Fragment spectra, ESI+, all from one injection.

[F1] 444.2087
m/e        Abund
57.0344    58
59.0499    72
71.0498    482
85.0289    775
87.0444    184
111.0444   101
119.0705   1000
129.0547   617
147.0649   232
Low-mass fragments fit 147.0649 C6H11O4+, 129.0547 C6H9O3+, 119.0705 C5H11O3+, 111.0444 C6H7O2+, 87.0444 C4H7O2+. tR 192 s.

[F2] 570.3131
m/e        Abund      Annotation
71.0498    156        C4H7O+
85.0289    306        C4H5O2+
111.0442   73         C6H7O2+
121.1012   69         C9H13+
129.0549   263        C6H9O3+
147.0654   130        C6H11O4+
151.1119   69         C10H15O+
153.0912   72         C9H13O2+
163.1484   68         C12H19+
167.1434   85         C11H19O+
173.1326   50         C13H17+
191.1429   117        C13H19O+
209.1536   1000       C13H21O2+
227.1640   68         C13H23O3+
Tentative composition C25H48NO13+. Estimated probability 0.61. tR 183 s.

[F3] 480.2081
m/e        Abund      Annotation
154.0863   563        C8H12NO2+
155.0705   83         C8H11O3+
172.0967   1000       C8H14NO3+
316.1384   88         C14H22NO7+
334.1503   211        C14H24NO8+
336.2258   61
336.2617   50
Tentative composition C20H34NO12+. Estimated probability 0.51. tR 194 s.

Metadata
Organism or sample type: Praecereus saxicola
Acquired on: Orbitrap Fusion
Setting: botanical garden, adult live plants
Material: leaf
Project: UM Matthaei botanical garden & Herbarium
